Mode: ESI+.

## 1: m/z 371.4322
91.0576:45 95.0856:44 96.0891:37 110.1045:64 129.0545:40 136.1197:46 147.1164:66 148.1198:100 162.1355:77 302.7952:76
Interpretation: No confident formula. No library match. The spectrum may be mixed. Retention 1367 s. CE 30.

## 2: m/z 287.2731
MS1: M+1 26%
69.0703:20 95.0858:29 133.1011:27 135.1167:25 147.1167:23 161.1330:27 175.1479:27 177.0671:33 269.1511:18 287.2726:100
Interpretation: Tentative composition C21H35+. (p = 0.57). Retention 1368 s. CE 30.
Peak assignments: m/z 287.2726 precursor | m/z 175.1479 C13H19+ | m/z 161.1330 C12H17+ | m/z 147.1167 C11H15+ | m/z 135.1167 C10H15+ | m/z 133.1011 C10H13+ | m/z 95.0858 C7H11+ | m/z 69.0703 C5H9+
Chance of each structure for C21H34 [M+H]+: henicosa-3,6,9,12,15-pentaene, CCC=CCC=CCC=CCC=CCC=CCCCCC, p=0.19 | CCC1(C)CCCC2(C)C3=C(C=C(C(C)C)CC3)CCC12, p=0.12 | CCC1(C)CCCC2(C)C3CCC(=C(C)C)C=C3CCC12, p=0.07 | something else, p=0.62

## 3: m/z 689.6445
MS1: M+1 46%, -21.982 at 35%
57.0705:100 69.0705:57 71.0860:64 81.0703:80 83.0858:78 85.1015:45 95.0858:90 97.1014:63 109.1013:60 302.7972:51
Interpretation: Tentative composition C45H85O4+. Retention 1367 s. CE 30.
Peak assignments: m/z 109.1013 C8H13+ | m/z 97.1014 C7H13+ | m/z 95.0858 C7H11+ | m/z 85.1015 C6H13+ | m/z 83.0858 C6H11+ | m/z 81.0703 C6H9+ | m/z 71.0860 C5H11+ | m/z 69.0705 C5H9+ | m/z 57.0705 C4H9+

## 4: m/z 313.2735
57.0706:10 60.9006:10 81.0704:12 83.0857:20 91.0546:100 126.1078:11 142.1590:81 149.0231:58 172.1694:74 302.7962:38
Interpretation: No confident formula. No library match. The spectrum may be mixed. Retention 1379 s. CE 30.

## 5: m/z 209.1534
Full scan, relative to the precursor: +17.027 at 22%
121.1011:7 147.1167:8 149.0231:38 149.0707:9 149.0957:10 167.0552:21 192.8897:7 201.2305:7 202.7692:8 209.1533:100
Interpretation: No confident formula. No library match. Retention 1372 s. CE 30.

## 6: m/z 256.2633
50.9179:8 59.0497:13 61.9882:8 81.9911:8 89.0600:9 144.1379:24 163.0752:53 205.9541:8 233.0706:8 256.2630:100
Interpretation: No confident formula. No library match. The spectrum may be mixed. Retention 1369 s. CE 30.

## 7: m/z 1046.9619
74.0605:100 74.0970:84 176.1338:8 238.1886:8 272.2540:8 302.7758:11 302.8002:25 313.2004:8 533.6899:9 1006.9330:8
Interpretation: No confident formula. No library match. The spectrum may be mixed. Retention 1378 s. CE 30.

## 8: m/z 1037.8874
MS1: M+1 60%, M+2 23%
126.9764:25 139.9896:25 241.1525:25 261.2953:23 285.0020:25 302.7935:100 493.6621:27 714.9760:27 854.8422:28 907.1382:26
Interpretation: Tentative composition C65H122KO6+. This ion alone may not settle the call. Much of the strong signal is not assigned to this ion. Retention 1373 s. CE 30.

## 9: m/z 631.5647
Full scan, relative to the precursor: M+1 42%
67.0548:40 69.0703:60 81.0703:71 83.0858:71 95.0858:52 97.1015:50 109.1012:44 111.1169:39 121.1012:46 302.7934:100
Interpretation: Composition C41H75O4+; not identified further. (p = 1.00). Retention 1369 s. CE 30.
Peak assignments: m/z 121.1012 C9H13+ | m/z 111.1169 C8H15+ | m/z 109.1012 C8H13+ | m/z 97.1015 C7H13+ | m/z 95.0858 C7H11+ | m/z 83.0858 C6H11+ | m/z 81.0703 C6H9+ | m/z 69.0703 C5H9+ | m/z 67.0548 C5H7+

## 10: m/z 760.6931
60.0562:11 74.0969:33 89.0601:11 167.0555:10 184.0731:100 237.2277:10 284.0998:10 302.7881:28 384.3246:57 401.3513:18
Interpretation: No confident formula. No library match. The spectrum may be mixed. Retention 1375 s. CE 30.

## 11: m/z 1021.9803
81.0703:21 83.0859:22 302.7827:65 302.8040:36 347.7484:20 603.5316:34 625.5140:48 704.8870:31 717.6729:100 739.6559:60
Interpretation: No confident formula. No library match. The spectrum may be mixed. Retention 1374 s. CE 30.

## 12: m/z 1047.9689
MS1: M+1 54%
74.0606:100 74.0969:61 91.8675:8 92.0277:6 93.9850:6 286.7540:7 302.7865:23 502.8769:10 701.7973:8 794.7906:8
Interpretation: No confident formula. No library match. Retention 1377 s. CE 30.

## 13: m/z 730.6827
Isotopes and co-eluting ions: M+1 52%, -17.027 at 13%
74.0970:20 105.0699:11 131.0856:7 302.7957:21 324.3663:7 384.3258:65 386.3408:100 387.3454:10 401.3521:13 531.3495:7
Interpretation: No confident formula. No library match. Retention 1375 s. CE 30.

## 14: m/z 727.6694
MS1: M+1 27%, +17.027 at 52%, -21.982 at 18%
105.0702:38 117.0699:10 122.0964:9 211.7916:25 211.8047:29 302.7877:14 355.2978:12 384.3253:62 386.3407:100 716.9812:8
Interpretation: No confident formula. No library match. Retention 1375 s. CE 30.

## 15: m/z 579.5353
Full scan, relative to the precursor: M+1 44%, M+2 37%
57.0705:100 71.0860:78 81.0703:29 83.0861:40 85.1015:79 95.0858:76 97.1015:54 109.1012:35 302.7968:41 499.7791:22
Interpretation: Likely formula C37H72O5 ([M+H-H2O]+, ion C37H71O4+). Class: Glycerolipids. (p = 0.82). Retention 1368 s. CE 30.
Peak assignments: m/z 109.1012 C8H13+ | m/z 97.1015 C7H13+ | m/z 95.0858 C7H11+ | m/z 85.1015 C6H13+ | m/z 83.0861 C6H11+ | m/z 81.0703 C6H9+ | m/z 71.0860 C5H11+ | m/z 57.0705 C4H9+

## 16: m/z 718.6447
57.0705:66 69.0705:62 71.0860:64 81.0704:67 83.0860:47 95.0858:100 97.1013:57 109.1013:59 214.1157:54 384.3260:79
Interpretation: Ranked ion formulas (unconfirmed): C44H84N3O4+ (76% of fragment height). Assuming C44H84N3O4+: fragment formulas: 384.3260 C26H42NO+, 109.1013 C8H13+, 97.1013 C7H13+, 95.0858 C7H11+, 83.0860 C6H11+, 81.0704 C6H9+, 71.0860 C5H11+, 69.0705 C5H9+, 57.0705 C4H9+. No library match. The spectrum may be mixed. Retention 1377 s. CE 30.

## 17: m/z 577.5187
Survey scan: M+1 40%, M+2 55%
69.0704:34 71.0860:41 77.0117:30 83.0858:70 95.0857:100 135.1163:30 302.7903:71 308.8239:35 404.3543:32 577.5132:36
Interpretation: No confident formula. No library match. Retention 1372 s. CE 30.

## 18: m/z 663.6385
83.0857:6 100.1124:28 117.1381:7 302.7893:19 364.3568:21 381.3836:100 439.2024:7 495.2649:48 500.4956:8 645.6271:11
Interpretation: Composition C42H83N2O3+; not identified further. This ion alone may not settle the call. The spectrum may be mixed. Retention 1370 s. CE 30.

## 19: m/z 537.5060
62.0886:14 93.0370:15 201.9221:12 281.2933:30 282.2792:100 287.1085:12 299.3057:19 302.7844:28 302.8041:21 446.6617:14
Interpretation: No confident formula. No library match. The spectrum may be mixed. Retention 1369 s. CE 30.

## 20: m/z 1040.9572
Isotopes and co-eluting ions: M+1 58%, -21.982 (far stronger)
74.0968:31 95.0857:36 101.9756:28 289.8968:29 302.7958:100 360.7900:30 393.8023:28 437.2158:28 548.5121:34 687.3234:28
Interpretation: Tentative composition C67H126NO6+. Much of the strong signal is not assigned to this ion. Retention 1372 s. CE 30.

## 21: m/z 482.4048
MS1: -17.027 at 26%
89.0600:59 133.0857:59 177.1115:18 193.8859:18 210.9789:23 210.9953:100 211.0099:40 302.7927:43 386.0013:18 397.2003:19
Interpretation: Tentative composition C25H56NO7+. This spectrum alone may not be enough to confirm it. Much of the strong signal is not assigned to this ion. Retention 1370 s. CE 30.

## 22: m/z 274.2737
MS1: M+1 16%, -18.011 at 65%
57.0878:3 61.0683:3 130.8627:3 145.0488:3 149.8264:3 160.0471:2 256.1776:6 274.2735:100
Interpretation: Tentative composition C16H36NO2+. Retention 1374 s. CE 30.

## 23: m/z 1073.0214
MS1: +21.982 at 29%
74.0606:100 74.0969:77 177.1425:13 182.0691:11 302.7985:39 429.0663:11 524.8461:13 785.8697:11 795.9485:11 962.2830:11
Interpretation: No confident formula. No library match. Retention 1372 s. CE 30.

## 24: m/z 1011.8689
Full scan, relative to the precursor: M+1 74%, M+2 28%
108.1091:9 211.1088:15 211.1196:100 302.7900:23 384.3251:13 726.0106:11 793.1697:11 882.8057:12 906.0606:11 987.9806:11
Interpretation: Composition C63H120KO6+; not identified further. This ion alone may not settle the call. Retention 1374 s. CE 30.

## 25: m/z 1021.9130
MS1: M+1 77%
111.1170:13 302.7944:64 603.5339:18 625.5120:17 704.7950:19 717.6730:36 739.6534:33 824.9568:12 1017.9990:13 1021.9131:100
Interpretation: Composition C65H122NaO6+; not identified further. This ion alone may not settle the call. Retention 1374 s. CE 30.

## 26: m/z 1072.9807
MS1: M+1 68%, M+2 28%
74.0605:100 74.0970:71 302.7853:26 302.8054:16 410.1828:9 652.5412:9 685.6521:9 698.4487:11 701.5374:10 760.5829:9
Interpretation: No confident formula. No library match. Retention 1373 s. CE 30.

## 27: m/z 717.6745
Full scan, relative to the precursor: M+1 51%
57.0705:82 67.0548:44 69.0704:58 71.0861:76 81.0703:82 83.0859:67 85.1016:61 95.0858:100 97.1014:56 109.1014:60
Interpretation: Likely formula C47H90O5 ([M+H-H2O]+, ion C47H89O4+). (p = 0.82). Retention 1373 s. CE 30.
Peak assignments: m/z 109.1014 C8H13+ | m/z 97.1014 C7H13+ | m/z 95.0858 C7H11+ | m/z 85.1016 C6H13+ | m/z 83.0859 C6H11+ | m/z 81.0703 C6H9+ | m/z 71.0861 C5H11+ | m/z 69.0704 C5H9+ | m/z 67.0548 C5H7+ | m/z 57.0705 C4H9+

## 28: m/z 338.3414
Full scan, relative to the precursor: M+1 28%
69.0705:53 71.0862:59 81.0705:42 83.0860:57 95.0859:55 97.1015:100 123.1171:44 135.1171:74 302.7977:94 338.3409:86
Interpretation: Likely formula C22H43NO ([M+H]+, ion C22H44NO+). (p = 0.84). Retention 1371 s. CE 30.
Peak assignments: m/z 338.3409 precursor | m/z 135.1171 C10H15+ | m/z 123.1171 C9H15+ | m/z 97.1015 C7H13+ | m/z 95.0859 C7H11+ | m/z 83.0860 C6H11+ | m/z 81.0705 C6H9+ | m/z 71.0862 C5H11+ | m/z 69.0705 C5H9+

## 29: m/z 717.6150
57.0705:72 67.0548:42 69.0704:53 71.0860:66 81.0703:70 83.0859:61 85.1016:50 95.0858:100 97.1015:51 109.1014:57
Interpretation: No confident formula. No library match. The spectrum may be mixed. Retention 1370 s. CE 30.

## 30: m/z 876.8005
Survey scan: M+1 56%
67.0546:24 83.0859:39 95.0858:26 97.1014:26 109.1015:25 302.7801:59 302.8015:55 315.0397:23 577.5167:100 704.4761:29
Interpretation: Composition C55H106NO6+; not identified further. Retention 1371 s. CE 30.

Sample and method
Instrument: Thermo Q Exactive HF-X Orbitrap
Run type: pooled QC
Method: data-dependent MS2, positive mode
Sample metadata: chromatography: Reversed phase; Thermo Accucore C30 (150 x 2.1mm,2.6um); material: Hep3B Cells
Study: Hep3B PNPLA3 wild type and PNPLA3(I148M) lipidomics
